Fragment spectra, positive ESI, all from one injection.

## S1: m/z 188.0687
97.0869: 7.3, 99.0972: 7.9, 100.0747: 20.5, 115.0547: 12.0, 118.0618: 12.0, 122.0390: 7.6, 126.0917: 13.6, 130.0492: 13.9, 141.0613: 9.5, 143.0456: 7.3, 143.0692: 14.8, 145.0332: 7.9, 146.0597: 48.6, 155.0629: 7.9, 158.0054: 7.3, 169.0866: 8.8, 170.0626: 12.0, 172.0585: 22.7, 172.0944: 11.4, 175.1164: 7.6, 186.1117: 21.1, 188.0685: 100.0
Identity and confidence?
Best ion formula, uncertain: C11H10NO2+. This scan alone may not settle the call. It comes off at 19 s.

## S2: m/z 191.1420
91.0548: 8.8 (C7H7+), 97.1000: 36.5 (C7H13+), 103.0526: 8.1 (C8H7+), 107.0867: 35.2 (C8H11+), 109.1028: 7.5, 115.0566: 7.5, 121.1030: 7.5, 125.0951: 100.0 (C8H13O+), 126.0973: 17.9, 130.9664: 8.5, 133.0990: 13.7 (C10H13+), 135.0776: 13.0, 143.1098: 11.7, 147.0032: 7.5, 147.1189: 7.8, 149.0155: 8.5, 155.1000: 7.8, 159.0493: 7.8, 171.1008: 41.4, 172.1057: 18.2, 183.0685: 9.8, 189.1117: 34.2
Annotation?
Best ion formula, uncertain: C13H19O+. Possibly formed in the source. It comes off at 179 s.

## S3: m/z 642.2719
117.0699: 5.5 (C9H9+), 153.0531: 7.2 (C8H9O3+), 155.0684: 6.3 (C8H11O3+), 159.0858: 8.2, 175.1138: 7.2, 181.0485: 100.0 (C9H9O4+), 182.0499: 15.2, 193.0843: 8.8 (C11H13O3+), 199.0610: 8.4, 212.1361: 5.7, 247.1326: 6.1 (C15H19O3+), 265.1420: 47.6 (C15H21O4+), 266.1450: 13.0, 297.1713: 5.9, 307.0844: 5.7 (C8H19O12+), 339.1699: 6.5 (C25H23O+), 343.1017: 61.3 (C15H19O9+), 344.1070: 9.0, 582.3728: 5.9, 607.2355: 6.9 (C30H39O13+), 622.7463: 8.2, 638.8394: 5.9
Identity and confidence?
Best ion formula, uncertain: C30H44NO14+. It comes off at 196 s.
Possible structures for C30H40O14 [M+NH4]+ (probability): 0.21 COc1cc(C(=O)OCC2OC(OC3CC4(C)COC(C)(C3)C4(O)C=CC(C)=CC(=O)O)C(O)C(O)C2O)cc(OC)c1O; 0.79 none of these

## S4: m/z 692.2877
105.0678: 7.0 (C8H9+), 125.0581: 5.3 (C7H9O2+), 127.0375: 7.8 (C6H7O3+), 133.0611: 11.9, 137.0606: 5.8 (C8H9O2+), 151.0384: 94.7 (C8H7O3+), 152.0418: 12.8, 169.0481: 26.4 (C8H9O4+), 191.1037: 5.6 (C12H15O2+), 201.1287: 9.6, 255.1456: 5.2, 277.0676: 7.0 (C14H13O6+), 295.0813: 7.8 (C14H15O7+), 313.0907: 100.0 (C14H17O8+), 314.0950: 8.1, 315.0915: 7.3 (C10H19O11+), 327.1580: 6.6 (C20H23O4+), 331.1505: 7.9 (C19H23O5+), 343.1417: 6.4, 345.1718: 7.9, 351.1788: 7.6 (C19H27O6+), 351.2136: 13.6 (C20H31O5+)
What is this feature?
Best ion formula, uncertain: C34H46NO14+. It comes off at 208 s.
Possible structures for C34H42O14 [M+NH4]+ (probability): 0.21 COc1cc(CC(CO)C(CO)Cc2ccc(OC3OC(COC(=O)c4ccc(O)c(OC)c4)C(O)C(O)C3O)c(OC)c2)ccc1O; 0.79 none of these

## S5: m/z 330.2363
95.0856: 6.4 (C7H11+), 105.0338: 31.1 (C7H5O+), 106.0402: 9.9 (C5H4N3+), 113.0716: 11.6 (C5H9N2O+), 115.0848: 10.1 (C5H11N2O+), 131.0825: 6.6 (C5H11N2O2+), 149.0596: 100.0 (C9H9O2+), 150.0608: 14.4, 155.1445: 15.6, 159.0755: 98.6 (C6H11N2O3+), 160.0765: 13.9, 177.0880: 36.8, 178.0887: 9.0, 183.0954: 8.3, 195.0979: 14.4, 236.0958: 7.6, 267.2077: 10.6 (C15H27N2O2+), 275.1584: 9.4, 293.2056: 8.5, 295.1902: 9.2, 313.2095: 79.5 (C16H29N2O4+), 314.2150: 21.9
Identity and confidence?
Ion C16H32N3O4+, likely [M+H]+ of C16H31N3O4; structure open. It comes off at 254 s.
Possible structures for C16H31N3O4 [M+H]+ (probability): 0.11 5-(carbamoylamino)-2-(decanoylamino)pentanoic acid, CCCCCCCCCC(=O)NC(CCCNC(N)=O)C(=O)O (in silico); 0.89 none of these

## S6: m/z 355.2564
101.0696: 11.9 (C4H9N2O+), 109.1039: 11.1, 129.0655: 54.8 (C5H9N2O2+), 130.0496: 100.0 (C5H8NO3+), 131.0522: 12.2, 135.1147: 10.5 (C10H15+), 147.0756: 86.9 (C5H11N2O3+), 148.0772: 20.5, 191.1774: 25.6 (C14H23+), 209.1891: 42.6 (C14H25O+), 210.1933: 10.2, 226.2147: 29.3 (C14H28NO+), 227.2241: 9.7, 298.1542: 8.5, 309.2442: 11.1, 313.6791: 8.8, 321.2413: 21.0, 322.2510: 11.6, 337.2511: 21.6, 338.2292: 17.6 (C19H32NO4+), 353.2256: 13.4, 355.2569: 49.4 (C19H35N2O4+ (precursor))
What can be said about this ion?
Probably FA 14:1 amide of glutamine, C19H34N2O4, as [M+H]+. It comes off at 314 s.

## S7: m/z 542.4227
105.0706: 10.8 (C8H9+), 133.0841: 14.1 (C6H13O3+), 175.1008: 7.3, 177.1099: 14.6 (C8H17O4+), 221.1307: 16.7 (C17H17+), 241.2220: 8.7, 243.2293: 9.9 (C15H31O2+), 261.1102: 44.7, 262.1129: 11.3, 265.1667: 11.3, 267.1611: 11.1, 287.2586: 9.6 (C17H35O3+), 301.1326: 7.5, 333.1630: 9.4, 393.3168: 8.5 (C21H45O6+), 481.3699: 7.8 (C25H53O8+), 488.3335: 7.1, 505.3634: 7.8, 525.3990: 52.7 (C27H57O9+), 526.4022: 14.6, 540.3696: 9.2, 542.4242: 100.0 (C27H60NO9+ (precursor))
Annotation?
Ion formula C27H60NO9+; adduct and structure open. Class: Organooxygen compounds. This scan alone may not settle the call. It comes off at 377 s.

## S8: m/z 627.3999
119.0839: 13.4, 121.1009: 8.0 (C9H13+), 133.0886: 8.9, 145.1042: 8.3, 215.1409: 8.9, 225.8087: 8.6, 311.2519: 19.4 (C17H36NaO3+), 314.2779: 9.9, 325.1979: 100.0, 326.1983: 22.6, 327.2057: 8.3, 337.0980: 15.3, 341.2492: 8.9 (C23H33O2+), 430.3717: 13.1, 435.3165: 11.8, 450.2881: 9.6, 460.2107: 9.6, 566.3593: 9.9, 574.4693: 9.2, 624.4313: 27.1, 625.3876: 12.1, 625.4365: 12.4
Which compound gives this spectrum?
Best ion formula, uncertain: C32H60NaO10+. This ion alone may not settle the call. It comes off at 405 s.

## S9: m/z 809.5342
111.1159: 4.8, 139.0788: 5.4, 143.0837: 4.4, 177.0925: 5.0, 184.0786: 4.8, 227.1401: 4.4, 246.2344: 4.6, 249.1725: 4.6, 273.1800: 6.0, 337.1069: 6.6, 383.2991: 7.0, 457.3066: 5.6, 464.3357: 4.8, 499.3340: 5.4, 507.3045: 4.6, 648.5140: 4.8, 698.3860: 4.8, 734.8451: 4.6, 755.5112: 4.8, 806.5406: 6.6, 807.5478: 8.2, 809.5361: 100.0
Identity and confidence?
Best ion formula, uncertain: C40H82KO13+. This ion alone may not settle the call. It comes off at 472 s.

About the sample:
Source: Homo sapiens
Mass spectrometer: maXis
Preparation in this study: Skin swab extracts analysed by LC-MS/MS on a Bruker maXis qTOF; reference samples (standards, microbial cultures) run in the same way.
Material: skin swab
Dataset: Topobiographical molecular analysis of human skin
